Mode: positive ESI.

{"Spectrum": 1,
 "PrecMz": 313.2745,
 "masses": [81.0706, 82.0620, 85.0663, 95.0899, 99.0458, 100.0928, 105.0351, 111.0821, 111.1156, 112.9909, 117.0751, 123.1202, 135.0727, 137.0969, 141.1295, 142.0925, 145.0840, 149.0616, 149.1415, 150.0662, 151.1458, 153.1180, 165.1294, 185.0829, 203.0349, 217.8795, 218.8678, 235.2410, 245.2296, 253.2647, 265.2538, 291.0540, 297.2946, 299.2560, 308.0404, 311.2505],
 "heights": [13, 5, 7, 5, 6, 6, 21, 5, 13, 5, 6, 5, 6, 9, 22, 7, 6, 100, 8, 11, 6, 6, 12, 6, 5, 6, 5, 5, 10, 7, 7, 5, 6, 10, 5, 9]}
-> Ion formula C19H37O3+; adduct and structure open. A better scan would help confirm this. Some main peaks are unassigned, so the spectrum may be mixed. RT = 428 s

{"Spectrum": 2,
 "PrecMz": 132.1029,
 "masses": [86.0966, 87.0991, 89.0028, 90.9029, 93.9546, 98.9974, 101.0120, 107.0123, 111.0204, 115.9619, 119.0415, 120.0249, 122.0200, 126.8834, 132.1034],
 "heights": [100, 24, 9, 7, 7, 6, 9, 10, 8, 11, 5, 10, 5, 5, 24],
 "annotation": ["C5H12N+ (CH2O2 lost)", "", "", "", "", "", "", "", "", "", "", "", "", "", "C6H14NO2+ precursor"]}
-> Likely formula C6H13NO2 ([M+H]+, ion C6H14NO2+). A better scan would help confirm this. RT = 429 s.
Structure candidates for C6H13NO2 [M+H]+, most likely first: 0.47 Leucine, CC(C)CC(N)C(=O)O; 0.06 Isoleucine, CCC(C)C(N)C(=O)O; 0.47 other

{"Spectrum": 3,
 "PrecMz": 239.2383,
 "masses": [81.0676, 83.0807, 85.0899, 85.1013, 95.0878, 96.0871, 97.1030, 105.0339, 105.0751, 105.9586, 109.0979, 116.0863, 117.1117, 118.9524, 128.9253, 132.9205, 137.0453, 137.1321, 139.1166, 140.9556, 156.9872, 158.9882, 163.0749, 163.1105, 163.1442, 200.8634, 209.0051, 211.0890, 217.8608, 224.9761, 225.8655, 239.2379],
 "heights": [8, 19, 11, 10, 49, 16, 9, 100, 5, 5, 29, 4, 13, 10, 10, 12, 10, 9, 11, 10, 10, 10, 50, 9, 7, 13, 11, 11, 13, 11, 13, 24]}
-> Ion formula probably C16H31O+. Some main peaks are unassigned, so the spectrum may be mixed. RT = 431 s

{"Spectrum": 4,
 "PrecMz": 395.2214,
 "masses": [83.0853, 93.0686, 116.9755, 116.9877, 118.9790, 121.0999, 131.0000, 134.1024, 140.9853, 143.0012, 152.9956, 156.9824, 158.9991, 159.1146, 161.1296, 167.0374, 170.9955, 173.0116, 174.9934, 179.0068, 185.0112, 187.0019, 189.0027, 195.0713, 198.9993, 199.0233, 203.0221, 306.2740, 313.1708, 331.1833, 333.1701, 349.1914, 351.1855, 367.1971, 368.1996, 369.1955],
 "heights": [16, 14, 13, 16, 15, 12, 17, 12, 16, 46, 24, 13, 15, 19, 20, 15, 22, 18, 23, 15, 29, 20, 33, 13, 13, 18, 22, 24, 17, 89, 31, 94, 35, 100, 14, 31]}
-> Probably not a sample metabolite as such: iron adduct ion, FeC17H38N3O2Na+. RT = 431 s

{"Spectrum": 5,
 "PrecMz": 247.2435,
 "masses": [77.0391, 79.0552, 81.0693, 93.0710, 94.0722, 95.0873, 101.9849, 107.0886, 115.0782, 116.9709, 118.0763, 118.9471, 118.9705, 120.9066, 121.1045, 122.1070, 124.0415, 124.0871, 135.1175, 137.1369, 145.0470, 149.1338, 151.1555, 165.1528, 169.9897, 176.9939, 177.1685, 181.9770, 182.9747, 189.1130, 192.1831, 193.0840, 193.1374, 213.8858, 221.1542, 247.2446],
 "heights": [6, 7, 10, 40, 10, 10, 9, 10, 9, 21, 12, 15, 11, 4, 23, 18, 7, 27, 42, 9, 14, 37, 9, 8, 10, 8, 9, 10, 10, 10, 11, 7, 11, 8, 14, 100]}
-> Ion formula C18H31+; adduct and structure open. RT = 437 s

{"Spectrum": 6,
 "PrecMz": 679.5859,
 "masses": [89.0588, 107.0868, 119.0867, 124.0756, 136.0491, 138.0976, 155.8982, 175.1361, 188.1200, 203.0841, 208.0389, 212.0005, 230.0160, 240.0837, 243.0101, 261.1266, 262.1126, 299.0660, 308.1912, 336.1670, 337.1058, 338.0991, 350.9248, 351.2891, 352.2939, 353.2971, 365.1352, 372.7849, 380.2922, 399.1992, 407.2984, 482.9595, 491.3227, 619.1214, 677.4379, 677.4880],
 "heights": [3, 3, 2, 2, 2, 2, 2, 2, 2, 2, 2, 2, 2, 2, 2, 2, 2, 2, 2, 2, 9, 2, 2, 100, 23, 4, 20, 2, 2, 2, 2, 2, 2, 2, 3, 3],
 "annotation": ["", "", "", "", "", "", "", "", "", "", "", "", "", "", "", "", "", "", "", "", "", "", "", "C20H40NaO3+", "", "", "", "", "", "", "", "", "", "", "", ""]}
-> Ion formula probably C40H80NaO6+. Another ion of the same compound would help confirm this. RT = 438 s

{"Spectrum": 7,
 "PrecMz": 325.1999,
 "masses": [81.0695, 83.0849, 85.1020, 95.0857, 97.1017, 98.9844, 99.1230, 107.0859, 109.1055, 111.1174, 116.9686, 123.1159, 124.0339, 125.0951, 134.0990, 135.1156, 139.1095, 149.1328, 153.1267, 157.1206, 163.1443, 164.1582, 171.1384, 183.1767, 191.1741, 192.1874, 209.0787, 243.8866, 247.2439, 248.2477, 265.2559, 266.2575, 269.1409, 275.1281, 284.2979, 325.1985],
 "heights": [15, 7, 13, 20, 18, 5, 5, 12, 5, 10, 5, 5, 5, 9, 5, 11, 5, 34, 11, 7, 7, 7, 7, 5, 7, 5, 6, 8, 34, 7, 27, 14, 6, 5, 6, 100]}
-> By mass alone: 163.1443 C7H19N2O2+, 149.1328 C11H17+, 111.1174 C8H15+, 107.0859 C8H11+, 97.1017 C7H13+, 95.0857 C7H11+, 85.1020 C6H13+. RT = 439 s

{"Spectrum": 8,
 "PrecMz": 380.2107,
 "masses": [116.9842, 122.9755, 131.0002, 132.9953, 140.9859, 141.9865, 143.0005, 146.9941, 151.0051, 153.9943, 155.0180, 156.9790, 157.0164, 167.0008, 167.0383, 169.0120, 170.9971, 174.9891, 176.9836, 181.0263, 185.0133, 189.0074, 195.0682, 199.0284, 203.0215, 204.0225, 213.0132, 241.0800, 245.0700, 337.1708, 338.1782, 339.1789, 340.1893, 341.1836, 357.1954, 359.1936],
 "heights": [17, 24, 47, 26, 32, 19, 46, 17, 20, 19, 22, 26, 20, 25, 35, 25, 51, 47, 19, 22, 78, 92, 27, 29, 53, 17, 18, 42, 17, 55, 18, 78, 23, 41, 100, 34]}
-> Likely metal adduct ion. RT = 441 s

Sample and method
Organism: Homo sapiens
Acquired on: maXis
Treatment: antibiotic use within <6 months
Material: stool
Extract: 90% EtOH
Clinical group: vaginal birth
Project: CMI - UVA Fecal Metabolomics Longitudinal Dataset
Keywords: CMI, GNPS, Fecal, Metabolomics
